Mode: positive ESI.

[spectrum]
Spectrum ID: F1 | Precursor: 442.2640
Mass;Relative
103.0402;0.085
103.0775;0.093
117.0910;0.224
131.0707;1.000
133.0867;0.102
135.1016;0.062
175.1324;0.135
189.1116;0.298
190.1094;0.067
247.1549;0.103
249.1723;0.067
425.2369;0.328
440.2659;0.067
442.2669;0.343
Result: Neutral losses: NH3 to 425.2369. Fragments with one fitting formula: 135.1016 C6H15O3+, 131.0707 C6H11O3+. It comes off at 3.8 min.

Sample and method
Instrument: maXis
Run details: run type: blank
Study: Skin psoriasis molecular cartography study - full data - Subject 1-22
Keywords: Skin, Psoriasis
Accession: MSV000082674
